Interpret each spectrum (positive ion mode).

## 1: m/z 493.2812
98.0960=2;100.0755=3;112.1108=5 [C7H14N+];119.0489=10 [C8H7O+];120.0557=7 [C6H6N3+];129.1376=6 [C7H17N2+];155.1166=23 [C8H15N2O+];156.1194=2;169.1326=2;212.1737=4 [C11H22N3O+];214.1913=6;229.2012=24 [C11H25N4O+];230.2056=2;251.0692=25 [C16H11O3+];252.0693=5;253.0850=4 [C16H13O3+];265.0847=85 [C17H13O3+];266.0881=16;269.0807=2;322.1415=7 [C20H20NO3+];348.1287=2;348.1570=2;366.1724=2;393.2171=2;419.1939=6 [C25H27N2O4+ (C3H10N2 lost)];450.2374=7 [C26H32N3O4+ (C2H5N lost)];451.2391=2;464.2523=13 [C27H34N3O4+ (CH3N lost)];465.2546=5;476.2528=5 [C28H34N3O4+ (NH3 lost)];477.2521=2;493.2808=100 [C28H37N4O4+ precursor]
Assignment: [M+H]+ of C28H36N4O4; a weak lead is O=C1C2c3cc(ccc3OC2c2ccc(O)cc2)C2CC(O)=NCCCN1CCCCNCCCN2 or something close to it. Retention time: 3.4 min.
Ranked candidates for C28H36N4O4 [M+H]+: O=C1C2c3cc(ccc3OC2c2ccc(O)cc2)C2CC(O)=NCCCN1CCCCNCCCN2: 0.35 | O=C1CC2NCCCNCCCCN(CCCN1)C(=O)C=Cc1ccc(O)c(c1)Oc1ccc2cc1: 0.12 | O=C1CC2NCCCNCCCCN(CCCN1)C(=O)C1c3c(cccc32)OC1c1ccc(O)cc1: 0.11 | O=C1CC2NCCCCNCCCN(CCCN1)C(=O)C1c3cc2ccc3OC1c1ccc(O)cc1: 0.06 | not listed: 0.36

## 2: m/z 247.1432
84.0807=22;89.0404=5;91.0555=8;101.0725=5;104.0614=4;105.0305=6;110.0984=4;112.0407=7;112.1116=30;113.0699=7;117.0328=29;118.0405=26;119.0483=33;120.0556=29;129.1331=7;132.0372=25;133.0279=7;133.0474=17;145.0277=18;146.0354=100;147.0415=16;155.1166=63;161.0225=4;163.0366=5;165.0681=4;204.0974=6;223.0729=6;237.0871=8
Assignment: Small ions: 113.0699 C5H9N2O+, 112.1116 C7H14N+, 84.0807 C5H10N+. Often a marker: 84.0807 (lysine or pipecolate immonium); isomers are possible. Candidate ion formulas, none certain: C14H19N2O2+ 0.28. Retention time: 3.4 min.

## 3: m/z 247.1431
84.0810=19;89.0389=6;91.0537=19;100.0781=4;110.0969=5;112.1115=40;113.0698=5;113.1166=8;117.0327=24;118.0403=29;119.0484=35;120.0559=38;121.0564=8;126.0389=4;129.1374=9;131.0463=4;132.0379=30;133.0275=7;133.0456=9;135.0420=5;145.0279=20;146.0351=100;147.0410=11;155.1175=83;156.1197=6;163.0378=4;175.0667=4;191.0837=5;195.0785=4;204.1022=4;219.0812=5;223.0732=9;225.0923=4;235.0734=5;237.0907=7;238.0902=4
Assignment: Small ions: 155.1175 C8H15N2O+, 113.0698 C5H9N2O+, 112.1115 C7H14N+, 91.0537 C7H7+, 89.0389 C7H5+, 84.0810 C5H10N+. Often a marker: 91.0537 (benzyl or tropylium), 84.0810 (lysine or pipecolate immonium); isomers are possible. Candidate ion formulas, none certain: C14H19N2O2+ 0.38. Retention time: 3.5 min.

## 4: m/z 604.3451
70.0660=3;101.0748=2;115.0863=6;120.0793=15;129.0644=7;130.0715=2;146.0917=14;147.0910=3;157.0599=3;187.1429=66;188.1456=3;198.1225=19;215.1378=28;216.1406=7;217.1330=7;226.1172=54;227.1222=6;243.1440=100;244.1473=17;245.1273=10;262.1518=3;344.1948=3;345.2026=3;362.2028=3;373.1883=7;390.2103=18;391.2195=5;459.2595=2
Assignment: Small ions: 129.0644 C5H9N2O2+, 115.0863 C5H11N2O+. Retention time: 3.6 min.

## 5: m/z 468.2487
117.0324=2;119.0485=5 [C8H7O+];145.0268=24 [C9H5O2+];146.0297=3;146.1608=2;147.0429=64 [C9H7O2+];148.0466=5;149.0571=4;177.0529=100 [C10H9O3+];178.0575=10;204.1003=30 [C12H14NO2+];205.1031=4;233.1267=3;234.1111=47 [C13H16NO3+];235.1139=5;248.1283=2;251.1369=3;274.1927=3;275.1750=13 [C16H23N2O2+];292.2019=25;304.1999=3;305.1834=11 [C17H25N2O3+];322.2110=28 [C17H28N3O3+];323.2157=6;468.2480=9 [C26H34N3O5+ precursor]
Assignment: [M+H]+ of C26H33N3O5; a weak lead is COc1cc(C=CC(=O)NCCCCN(CCCN)C(=O)C=Cc2ccc(O)cc2)ccc1O or something close to it. Class: Cinnamic acids and derivatives. Retention time: 3.9 min.
Ranked candidates for C26H33N3O5 [M+H]+: COc1cc(C=CC(=O)NCCCCN(CCCN)C(=O)C=Cc2ccc(O)cc2)ccc1O: 0.12 | COc1cc(C=CC(=O)NCCCCNCCCNC(=O)C=Cc2ccc(O)cc2)ccc1O: 0.11 | COc1cc(C=CC(=O)N(CCCCN)CCCNC(=O)C=Cc2ccc(O)cc2)ccc1O: 0.10 | COc1cc(C=CC(=O)NCCCNCCCCNC(=O)C=Cc2ccc(O)cc2)ccc1O: 0.05 | not listed: 0.62

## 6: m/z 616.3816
86.0961=4 [C5H12N+];115.0878=5;120.0800=8 [C8H10N+];128.0809=4;129.0645=4;146.0920=22 [C8H13NNa+];198.1238=16 [C12H17NNa+];226.1166=29;227.1236=3;233.1635=39;234.1647=4;243.1437=100;244.1478=12;245.1322=4 [C19H17+];261.1572=29;262.1601=6;263.1638=3;288.9302=3;289.9436=4;290.9210=3;311.9411=3;329.9565=3;331.9548=5;351.9645=3;356.2296=8;393.9696=8;413.9758=6;415.9700=4;455.9830=9;475.9924=10;477.9907=11;540.0048=41;558.0158=12
Assignment: Likely formula C33H55NO8 ([M+Na]+, ion C33H55NNaO8+). Class: Steroids and steroid derivatives. This ion alone may not settle the call. Retention time: 3.9 min.

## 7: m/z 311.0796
92.0492=6 [C6H6N+ from *c1ccc(N)cc1];108.0436=34 [C6H6NO+];109.0479=4;110.0590=3;127.0487=4 [C5H7N2O2+];141.0523=5;154.0609=11 [C6H8N3O2+ from *Nc1cc(OC)nc(OC)n1];155.0675=10;156.0104=32 [C6H6NO2S+ from *S(=O)(=O)c1ccc(N)cc1];156.0748=100 [C6H10N3O2+ from *Nc1cc(OC)nc(OC)n1];157.0111=3;157.0493=3;157.0791=7;173.0571=6;218.0209=8 [C6H8N3O4S+ from *S(=O)(=O)Nc1cc(OC)nc(OC)n1];229.0703=3;230.0772=3;245.0995=9;246.1078=2;311.0787=17 [C12H15N4O4S+ precursor]
Assignment: [M+H]+ of C12H14N4O4S, probably Sulfadimethoxine, COc1cc(NS(=O)(=O)c2ccc(N)cc2)nc(OC)n1. Class: Benzene and substituted derivatives. Retention time: 4.3 min.
Ranked candidates for C12H14N4O4S [M+H]+: Sulfadimethoxine, COc1cc(NS(=O)(=O)c2ccc(N)cc2)nc(OC)n1: 0.79 | sulphamoprine, COc1cc(OC)nc(NS(=O)(=O)c2ccc(N)cc2)n1: 0.09 | Sulfadoxine, COc1ncnc(NS(=O)(=O)c2ccc(N)cc2)c1OC: 0.05 | not listed: 0.07

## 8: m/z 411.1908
117.0339=5;119.0490=3;145.0276=46 [C9H5O2+];146.0291=5;147.0426=53 [C9H7O2+ coumaroyl acylium];148.0454=6;149.0589=8 [C9H9O2+];177.0532=100 [C10H9O3+ feruloyl acylium];178.0562=13;218.1169=7 [C13H16NO2+ from *CCCCNC(=O)C=Cc1ccc(O)cc1];235.1428=11 [C13H19N2O2+ from *NCCCCNC(=O)C=Cc1ccc(O)cc1];265.1552=6 [C19H21O+]
Assignment: [M+H]+ of C23H26N2O5, probably COc1cc(C=CC(=O)NCCCCNC(=O)C=Cc2ccc(O)cc2)ccc1O. Class: Cinnamic acids and derivatives. Retention time: 4.4 min.
Ranked candidates for C23H26N2O5 [M+H]+: COc1cc(C=CC(=O)NCCCCNC(=O)C=Cc2ccc(O)cc2)ccc1O: 0.72 | Coumaroyl feruloylputrescine, COc1cc(C=CC(=O)N(CCCCN)C(=O)C=Cc2ccc(O)cc2)ccc1O: 0.04 | not listed: 0.24

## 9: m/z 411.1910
117.0335=6 [C8H5O+];119.0467=8;145.0269=50 [C9H5O2+];146.0319=3;147.0428=63 [C9H7O2+ coumaroyl acylium];148.0463=5;149.0594=3;177.0538=100 [C10H9O3+ feruloyl acylium];178.0563=14;218.1166=5 [C13H16NO2+ from *CCCCNC(=O)C=Cc1ccc(O)cc1];235.1438=6 [C13H19N2O2+ from *NCCCCNC(=O)C=Cc1ccc(O)cc1];248.1240=3;265.1513=9 [C14H21N2O3+]
Assignment: [M+H]+ of C23H26N2O5, probably COc1cc(C=CC(=O)NCCCCNC(=O)C=Cc2ccc(O)cc2)ccc1O. Class: Cinnamic acids and derivatives. Retention time: 4.4 min.
Ranked candidates for C23H26N2O5 [M+H]+: COc1cc(C=CC(=O)NCCCCNC(=O)C=Cc2ccc(O)cc2)ccc1O: 0.73 | Coumaroyl feruloylputrescine, COc1cc(C=CC(=O)N(CCCCN)C(=O)C=Cc2ccc(O)cc2)ccc1O: 0.04 | not listed: 0.23

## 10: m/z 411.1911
117.0327=7 [C8H5O+];119.0494=5 [C8H7O+ from *C=Cc1ccc(O)cc1];145.0271=46 [C9H5O2+];146.0295=5;147.0430=52 [C9H7O2+ coumaroyl acylium];148.0468=4;149.0583=8 [C9H9O2+];177.0533=100 [C10H9O3+ feruloyl acylium];178.0566=11;218.1170=4;235.1430=7 [C13H19N2O2+ from *NCCCCNC(=O)C=Cc1ccc(O)cc1];265.1553=6 [C19H21O+]
Assignment: [M+H]+ of C23H26N2O5, probably COc1cc(C=CC(=O)NCCCCNC(=O)C=Cc2ccc(O)cc2)ccc1O. Class: Cinnamic acids and derivatives. Retention time: 4.5 min.
Ranked candidates for C23H26N2O5 [M+H]+: COc1cc(C=CC(=O)NCCCCNC(=O)C=Cc2ccc(O)cc2)ccc1O: 0.73 | Coumaroyl feruloylputrescine, COc1cc(C=CC(=O)N(CCCCN)C(=O)C=Cc2ccc(O)cc2)ccc1O: 0.04 | not listed: 0.23

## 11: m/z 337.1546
89.0381=2;117.0327=16 [C8H5O+];134.0346=3;135.0448=2;144.0786=20;145.0266=88 [C9H5O2+];145.0839=3;146.0306=6;149.0582=16 [C9H9O2+ from *C=Cc1ccc(O)c(OC)c1];177.0531=100 [C10H9O3+ feruloyl acylium];178.0561=9;179.0546=2
Assignment: [M+H]+ of C20H20N2O3, probably COc1cc(C=CC(=O)NCCc2c[nH]c3ccccc23)ccc1O. Retention time: 5.2 min.
Ranked candidates for C20H20N2O3 [M+H]+: COc1cc(C=CC(=O)NCCc2c[nH]c3ccccc23)ccc1O: 0.74 | not listed: 0.26

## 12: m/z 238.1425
108.0801=7 [C7H10N+];109.0608=7;109.0985=3;119.0833=6;121.0873=4;136.1101=36 [C9H14N+];137.0947=4;148.0742=16 [C9H10NO+ (C4H10O2 lost)];149.0793=4;150.1283=4;178.1212=100 [C11H16NO+ (C2H4O2 lost)];179.1254=8;238.1429=8 [C13H20NO3+ precursor]
Assignment: Likely formula C13H19NO3 ([M+H]+, ion C13H20NO3+). Retention time: 5.4 min.

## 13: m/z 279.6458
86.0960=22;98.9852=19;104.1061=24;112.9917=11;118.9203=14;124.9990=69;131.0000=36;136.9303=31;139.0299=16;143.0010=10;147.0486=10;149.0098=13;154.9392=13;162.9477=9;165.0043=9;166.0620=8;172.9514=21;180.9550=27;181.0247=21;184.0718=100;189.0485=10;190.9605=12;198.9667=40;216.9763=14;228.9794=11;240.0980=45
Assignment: Reads as inorganic or metal-containing ion. A better scan would help confirm this. Retention time: 6.7 min.

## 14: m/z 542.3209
86.0979=5;95.0883=3;104.1069=4;109.1021=3;123.1172=2;146.9801=100 [C2H5NaO4P+];164.9914=4 [C2H7NaO5P+];184.0736=3;212.0486=3;240.0979=6;337.2083=4;337.2736=68;338.2754=19;359.2557=7;473.1957=2;483.2466=61 [C23H41NaO7P+ (C3H9N lost)];484.2502=17;485.2507=3;539.3051=3;539.8105=2;542.3226=21 [C26H50NNaO7P+ precursor]
Assignment: Likely formula C26H50NO7P ([M+Na]+, ion C26H50NNaO7P+). Class: Glycerophospholipids. Retention time: 6.7 min.

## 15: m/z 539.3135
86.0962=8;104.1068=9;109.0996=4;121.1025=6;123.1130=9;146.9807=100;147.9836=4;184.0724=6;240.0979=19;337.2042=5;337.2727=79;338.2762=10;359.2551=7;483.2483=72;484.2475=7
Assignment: Losses from the precursor: C4H8 to 483.2483. Small ions: 104.1068 C5H14NO+, 86.0962 C5H12N+. Retention time: 6.7 min.

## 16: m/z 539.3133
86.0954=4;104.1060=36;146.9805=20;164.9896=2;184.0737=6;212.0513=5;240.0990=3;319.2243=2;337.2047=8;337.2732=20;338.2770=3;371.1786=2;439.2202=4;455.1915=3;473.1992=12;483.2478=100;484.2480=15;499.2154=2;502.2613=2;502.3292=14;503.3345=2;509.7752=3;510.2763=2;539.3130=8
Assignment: Losses from the precursor: C4H8 to 483.2478. Small ions: 104.1060 C5H14NO+. Often a marker: 104.1060 (choline); isomers are possible. Retention time: 6.8 min.

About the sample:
Source given for the study: food metagenome
Mass spectrometer: maXis
Extract: ethanol
Method: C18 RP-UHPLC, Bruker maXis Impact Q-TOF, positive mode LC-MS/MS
Material: food and beverage
Dataset: Global Foodomics dataset 3500
MassIVE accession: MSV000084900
